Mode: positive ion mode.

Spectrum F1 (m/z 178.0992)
79.0544 4 C6H7+
81.0700 5 C6H9+
83.0492 2
83.0856 49 C6H11+
84.0808 2
86.0600 10 C4H8NO+
88.0757 2
97.1011 66 C7H13+
100.0756 8 C5H10NO+
100.1120 10 C6H14N+
107.0854 11
124.1120 2
125.0960 32
142.1226 10 C8H16NO+
178.0992 100 C8H17ClNO+ precursor
-> Tentatively 8-chlorooctanamide, NC(=O)CCCCCCCCl (C8H16ClNO, [M+H]+). RT = 6.7 min.
Structure candidates for C8H16ClNO [M+H]+, most likely first: 8-chlorooctanamide, NC(=O)CCCCCCCCl (0.64); other (0.36)

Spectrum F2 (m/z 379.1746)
123.0805 11 C8H11O+
157.1012 15 C12H13+
159.1168 12 C12H15+
171.1168 12 C13H15+
185.1327 12 C14H17+
199.1118 15 C14H15O+
213.1270 13 C15H17O+
215.1072 11 C14H15O2+
227.1070 11 C15H15O2+
231.1365 40
241.1228 17 C16H17O2+
245.1159 12
255.1379 21 C17H19O2+
259.1328 14 C16H19O3+
269.1537 13 C18H21O2+
273.1481 18 C17H21O3+
283.1327 16 C18H19O3+
287.1639 13 C18H23O3+
291.1578 12
297.1489 13 C19H21O3+
301.1431 29 C18H21O4+
315.1590 27 C19H23O4+
319.1520 36
329.1385 12 C19H21O5+
333.1696 26 C19H25O5+
343.1539 19 C20H23O5+
361.1648 35 C20H25O6+
379.1736 100 C20H27O7+ precursor
-> Ion C20H27O7+, likely [M+H]+ of C20H26O7; structure open. RT = 6.9 min

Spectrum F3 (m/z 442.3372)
99.0804 5 C6H11O+
101.0960 4
115.0754 8 C6H11O2+
117.0910 100 C6H13O2+
175.1328 34 C9H19O3+
233.1748 12 C12H25O4+
251.1856 5 C12H27O5+
347.1496 2
407.1631 3
425.3109 10 C21H45O8+
-> Likely PPG (7), CC(O)COC(C)COC(C)COC(C)COC(C)COC(C)COC(C)CO (C21H44O8, [M+NH4]+). RT = 7.0 min.
Structure candidates for C21H44O8 [M+NH4]+, most likely first: PPG (7), CC(O)COC(C)COC(C)COC(C)COC(C)COC(C)COC(C)CO (0.75); CC(O)COCC(C)OCC(C)OCC(C)OCC(C)OCC(C)OCC(C)O (0.04); other (0.21)

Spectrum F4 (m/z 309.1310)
95.0855 2 C7H11+
97.0649 2 C6H9O+
107.0857 3 C8H11+
109.0648 2 C7H9O+
119.0856 3 C9H11+
123.0805 13 C8H11O+
133.1012 3 C10H13+
137.0960 2 C9H13O+
147.1167 2 C11H15+
157.1013 2 C12H13+
159.1170 3 C12H15+
161.0963 4 C11H13O+
175.1120 2 C12H15O+
185.1324 2
189.1270 2 C13H17O+
203.1067 3 C13H15O2+
217.1229 2 C14H17O2+
221.1157 4 C11H18NaO3+
231.1377 3
245.1537 3
249.1102 6 C12H18NaO4+
249.1479 3
251.1273 5 C14H19O4+
263.1642 3
273.1487 2
277.1048 16 C13H18NaO5+
291.1592 5
309.1311 100 C14H22NaO6+ precursor
-> Tentative composition C14H22NaO6+. RT = 7.3 min

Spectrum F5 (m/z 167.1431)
79.0544 2
81.0700 6 C6H9+
83.0856 10 C6H11+
84.9598 100
85.0649 63 C5H9O+
93.0699 5 C7H9+
95.0855 5 C7H11+
97.0648 4
102.9702 30
107.0855 20 C8H11+
109.0648 3
109.1012 12 C8H13+
111.0805 3
120.9808 19
121.1012 13 C9H13+
123.1168 57 C9H15+
125.0960 3
125.9862 3
138.9912 2
139.1117 3
143.9968 10
149.0962 3
149.1325 14 C11H17+
167.1429 79 C11H19O+ precursor
-> Ion formula C11H19O+; adduct and structure open. RT = 7.2 min.
Structure candidates for C11H18O [M+H]+, most likely first: 2,6,6-Trimethyl-1-cyclohexene-1-acetaldehyde, CC1=C(CC=O)C(C)(C)CCC1 (0.24); other (0.76)

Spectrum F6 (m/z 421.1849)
123.0802 11 C8H11O+
135.0805 9 C9H11O+
157.1017 10 C12H13+
171.1167 12 C13H15+
183.1164 10 C14H15+
199.1118 11 C14H15O+
213.1281 10 C15H17O+
225.1269 9 C16H17O+
227.1430 10 C16H19O+
241.1215 11 C16H17O2+
255.1388 12 C17H19O2+
269.1527 12 C18H21O2+
283.1327 11 C18H19O3+
297.1488 12 C19H21O3+
301.1434 10 C18H21O4+
311.1637 10 C20H23O3+
315.1591 11 C19H23O4+
325.1432 18 C20H21O4+
339.1588 10 C21H23O4+
343.1541 20 C20H23O5+
357.1695 18 C21H25O5+
361.1656 13
371.1480 11 C21H23O6+
375.1813 14
385.1614 11
389.1627 12
403.1716 22
421.1841 100 C22H29O8+ precursor
-> Ion C22H29O8+, likely [M+H]+ of C22H28O8; structure open. RT = 6.8 min

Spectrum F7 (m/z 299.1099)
95.0858 3 C7H11+
97.0646 4 C6H9O+
107.0856 4 C8H11+
109.0648 6 C7H9O+
109.1011 4 C8H13+
111.0441 16 C6H7O2+
111.0805 13 C7H11O+
113.0597 14 C6H9O2+
119.0858 4 C9H11+
121.1010 3 C9H13+
123.0802 5 C8H11O+
133.1008 4 C10H13+
135.0805 3 C9H11O+
137.0963 3 C9H13O+
147.1167 5 C11H15+
151.0757 3 C9H11O2+
159.1170 3
161.0959 3 C11H13O+
175.1118 10
179.1064 3 C11H15O2+
193.1222 9
203.1069 5
211.0575 6 C8H12NaO5+
221.1172 11
239.1254 5
245.1543 3
271.0793 4 C10H16NaO7+
299.1100 100 C12H20NaO7+ precursor
-> Likely Triethyl citrate, CCOC(=O)CC(O)(CC(=O)OCC)C(=O)OCC (C12H20O7, [M+Na]+). This ion alone may not settle the call. RT = 6.9 min

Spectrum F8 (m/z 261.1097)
83.0493 13 C5H7O+
83.0857 38 C6H11+
97.0648 19 C6H9O+
101.0597 15 C5H9O2+
101.0962 5 C6H13O+
109.0649 4
111.0441 67 C6H7O2+
115.0754 100 C6H11O2+
119.0855 3
121.1013 4
123.0805 3
129.0546 50 C6H9O3+
129.0910 31 C7H13O2+
133.1013 3
141.0910 4 C8H13O2+
143.0703 40 C7H11O3+
147.0652 21 C6H11O4+
147.1015 7 C7H15O3+
151.1118 3
155.0617 3
161.0809 57 C7H13O4+
173.0444 3
179.1066 5 C11H15O2+
180.1470 3
211.1328 11
215.2203 5
229.1439 6
261.1099 26 C13H18NaO4+ precursor
-> Ion C13H18NaO4+, likely [M+Na]+ of C13H18O4; structure open. RT = 7.2 min

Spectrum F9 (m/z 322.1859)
97.0648 7 C6H9O+
101.0597 5 C5H9O2+
107.0853 3
113.0598 5 C6H9O2+
115.0754 17 C6H11O2+
123.0802 3
129.0185 5 C5H5O4+
133.0492 7 C5H9O4+
135.0803 3
137.0962 3
157.0495 100 C7H9O4+
161.0963 3
171.1169 3
173.0957 3
175.1114 3
203.0910 26 C9H15O5+
244.1389 4
258.1566 5
259.1334 4
262.1119 4
262.1476 5
276.1643 4
287.1281 5
287.1638 5
290.1381 4
304.1245 3
304.1606 8
305.1382 7
-> Ion C14H28NO7+, likely [M+NH4]+ of C14H24O7; structure open. RT = 6.9 min

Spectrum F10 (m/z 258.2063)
81.0701 13 C6H9+
86.0601 14
95.0493 14 C6H7O+
95.0856 16 C7H11+
107.0855 19 C8H11+
109.0648 14 C7H9O+
109.1012 15 C8H13+
111.0806 23 C7H11O+
113.0597 47 C6H9O2+
119.0856 19 C9H11+
121.0648 15 C8H9O+
121.1011 26 C9H13+
123.0806 15 C8H11O+
135.1170 12 C10H15+
137.0962 15 C9H13O+
147.0805 38
149.1326 17 C11H17+
165.0913 15
177.1273 38 C12H17O+
178.1228 13 C11H16NO+
181.1225 22 C11H17O2+
187.1117 15
195.1379 100 C12H19O2+
205.1223 54
216.1593 13 C11H22NO3+
223.1329 89
240.1589 29
241.1432 82
-> Ion C14H28NO3+, likely [M+NH4]+ of C14H24O3; structure open. RT = 6.8 min

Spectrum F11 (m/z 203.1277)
79.0544 8 C6H7+
81.0700 7 C6H9+
83.0856 21 C6H11+
93.0699 7 C7H9+
97.1012 81 C7H13+
107.0855 30 C8H11+
111.0803 3
125.0961 100 C8H13O+
135.0804 20 C9H11O+
139.0515 3
143.1066 2
153.0910 14 C9H13O2+
157.1223 6 C9H17O2+
171.1015 4 C9H15O3+
189.1121 3
203.1276 28 C10H19O4+ precursor
-> Tentatively COC(=O)CCCCCCCC(=O)O or a related isomer (C10H18O4, [M+H]+). RT = 7.1 min.
Structure candidates for C10H18O4 [M+H]+, most likely first: COC(=O)CCCCCCCC(=O)O (0.39); Sebacic acid, O=C(O)CCCCCCCCC(=O)O (0.09); other (0.52)

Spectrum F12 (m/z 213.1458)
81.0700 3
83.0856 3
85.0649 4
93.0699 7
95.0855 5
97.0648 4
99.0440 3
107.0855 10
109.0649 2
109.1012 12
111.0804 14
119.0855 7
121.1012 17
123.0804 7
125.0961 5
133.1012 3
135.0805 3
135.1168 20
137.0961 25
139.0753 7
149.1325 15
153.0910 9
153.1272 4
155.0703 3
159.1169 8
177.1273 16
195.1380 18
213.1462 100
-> Tentative composition C10H22NaO3+. This ion alone may not settle the call. RT = 6.7 min

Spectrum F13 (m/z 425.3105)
83.0494 10 C5H7O+
95.0858 9 C7H11+
97.0648 9 C6H9O+
107.0856 12 C8H11+
109.0649 11 C7H9O+
115.0752 11 C6H11O2+
117.0910 100 C6H13O2+
123.0805 12 C8H11O+
145.1012 10 C11H13+
149.0959 9 C10H13O+
173.0967 10 C12H13O+
175.1330 23 C9H19O3+
191.1067 9 C12H15O2+
203.1067 10 C13H15O2+
215.1072 9
227.1067 10
231.1015 9
241.1227 12
245.1176 9
259.1331 11
269.1169 9
287.1281 12
301.1436 15
305.1394 9
315.1597 10
329.1736 9
347.1487 12
390.1609 9
-> Tentatively PPG (7), CC(O)COC(C)COC(C)COC(C)COC(C)COC(C)COC(C)CO (C21H44O8, [M+H]+). Class: Organooxygen compounds. RT = 7.1 min.
Structure candidates for C21H44O8 [M+H]+, most likely first: PPG (7), CC(O)COC(C)COC(C)COC(C)COC(C)COC(C)COC(C)CO (0.68); CC(O)COCC(C)OCC(C)OCC(C)OCC(C)OCC(C)OCC(C)O (0.05); other (0.27)

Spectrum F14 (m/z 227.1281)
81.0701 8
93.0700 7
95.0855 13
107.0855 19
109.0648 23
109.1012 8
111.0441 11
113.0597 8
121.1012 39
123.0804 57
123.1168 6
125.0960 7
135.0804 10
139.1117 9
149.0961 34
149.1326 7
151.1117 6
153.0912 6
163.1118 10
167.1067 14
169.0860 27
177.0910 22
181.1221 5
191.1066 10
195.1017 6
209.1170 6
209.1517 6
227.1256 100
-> Losses from the precursor: 2 H2O to 191.1066, C2H4O2 to 167.1067, CH2O2 + H2O to 163.1118, C5H8O4 to 95.0855. Ranked ion formulas (unconfirmed): C12H19O4+ 0.88. Under C12H19O4+: fragment formulas: 209.1170 C12H17O3+, 195.1017 C11H15O3+, 191.1066 C12H15O2+, 181.1221 C11H17O2+, 177.0910 C11H13O2+, 169.0860 C9H13O3+, 167.1067 C10H15O2+, 163.1118 C11H15O+, 153.0912 C9H13O2+, 151.1117 C10H15O+, 149.1326 C11H17+, 149.0961 C10H13O+, 139.1117 C9H15O+, 135.0804 C9H11O+, 125.0960 C8H13O+, 123.1168 C9H15+, 123.0804 C8H11O+, 121.1012 C9H13+, 113.0597 C6H9O2+, 111.0441 C6H7O2+, 109.1012 C8H13+, 109.0648 C7H9O+, 107.0855 C8H11+, 95.0855 C7H11+, 93.0700 C7H9+, 81.0701 C6H9+. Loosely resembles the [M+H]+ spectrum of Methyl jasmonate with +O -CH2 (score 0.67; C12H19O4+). RT = 7.3 min

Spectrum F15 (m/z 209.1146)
81.0701 4 C6H9+
83.0493 6 C5H7O+
84.9598 16
93.0700 7 C7H9+
95.0855 5 C7H11+
107.0855 10 C8H11+
109.0648 5 C7H9O+
109.1011 5 C8H13+
119.0855 4 C9H11+
121.1012 13 C9H13+
123.0805 9 C8H11O+
131.0854 4 C10H11+
133.1012 5 C10H13+
135.0805 7 C9H11O+
135.1168 7 C10H15+
143.9971 4
145.1012 5
149.0962 16 C10H13O+
149.1325 8
151.0754 5
151.1118 9 C10H15O+
163.0579 5
163.1120 7
167.1070 4 C10H15O2+
173.1326 5
191.1066 7
191.1428 8
209.1152 100 C10H18NaO3+ precursor
-> Tentative composition C10H18NaO3+. A better scan would help confirm this. RT = 7.2 min

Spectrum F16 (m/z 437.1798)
107.0854 17 C8H11+
109.0650 16 C7H9O+
119.0859 15 C9H11+
123.0806 14 C8H11O+
135.0804 13 C9H11O+
157.1009 18 C12H13+
173.0963 14 C12H13O+
175.0750 15 C11H11O2+
199.1119 14 C14H15O+
225.1276 14 C16H17O+
227.1075 15 C15H15O2+
229.1226 14 C15H17O2+
281.1536 13 C19H21O2+
285.1489 14 C18H21O3+
295.1329 17 C19H19O3+
313.1431 16 C19H21O4+
327.1589 18 C20H23O4+
331.1544 13 C19H23O5+
341.1388 18 C20H21O5+
341.1749 14 C21H25O4+
359.1487 18 C20H23O6+
359.1852 15 C21H27O5+
373.1635 17 C21H25O6+
377.1580 17
401.2022 15
419.1628 30
419.2101 14
437.1784 100 C22H29O9+ precursor
-> Ion C22H29O9+, likely [M+H]+ of C22H28O9; structure open. A better scan would help confirm this. RT = 6.8 min

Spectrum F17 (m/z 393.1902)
107.0854 18 C8H11+
123.0806 17 C8H11O+
157.1010 18 C12H13+
161.0960 17 C11H13O+
171.1171 17 C13H15+
187.1113 20 C13H15O+
197.1326 17 C15H17+
199.1116 17 C14H15O+
203.1070 18 C13H15O2+
213.1269 20 C15H17O+
227.1065 23 C15H15O2+
241.1222 20 C16H17O2+
245.1171 17 C15H17O3+
269.1536 27 C18H21O2+
283.1683 17 C19H23O2+
287.1281 27 C17H19O4+
297.1485 30 C19H21O3+
301.1434 23 C18H21O4+
311.1637 21 C20H23O3+
315.1223 19 C18H19O5+
315.1591 27 C19H23O4+
329.1747 33 C20H25O4+
333.1328 21 C18H21O6+
347.1848 21 C20H27O5+
357.1696 30 C21H25O5+
375.1350 21
375.1819 41
393.1904 100 C21H29O7+ precursor
-> Ion C21H29O7+, likely [M+H]+ of C21H28O7; structure open. RT = 6.9 min

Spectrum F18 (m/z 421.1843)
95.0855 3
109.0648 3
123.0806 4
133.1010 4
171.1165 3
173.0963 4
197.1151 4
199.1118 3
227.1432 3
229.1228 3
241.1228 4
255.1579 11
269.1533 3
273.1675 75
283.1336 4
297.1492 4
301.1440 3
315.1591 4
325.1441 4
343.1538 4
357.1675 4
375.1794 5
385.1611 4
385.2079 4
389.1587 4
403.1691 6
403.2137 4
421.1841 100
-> Ion formula C22H29O8+; adduct and structure open. A better scan would help confirm this. RT = 7.3 min

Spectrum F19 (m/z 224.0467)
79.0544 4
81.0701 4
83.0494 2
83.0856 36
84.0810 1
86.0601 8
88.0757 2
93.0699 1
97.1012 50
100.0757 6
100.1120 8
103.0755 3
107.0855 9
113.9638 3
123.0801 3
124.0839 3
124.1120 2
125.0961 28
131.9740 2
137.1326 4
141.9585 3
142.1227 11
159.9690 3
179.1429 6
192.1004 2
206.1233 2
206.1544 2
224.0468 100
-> Small ions: 123.0801 C8H11O+, 107.0855 C8H11+, 86.0601 C4H8NO+, 81.0701 C6H9+, 79.0544 C6H7+. RT = 7.0 min

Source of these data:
Source given for the study: environmental samples
Mass spectrometer: Q Exactive
Material: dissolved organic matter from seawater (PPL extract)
Extract: solid phase extraction (PPL), methanol
Method: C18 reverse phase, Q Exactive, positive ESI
Project: Lab ETNP 2017 and 2018
Keywords: DOM, marine metabolomes
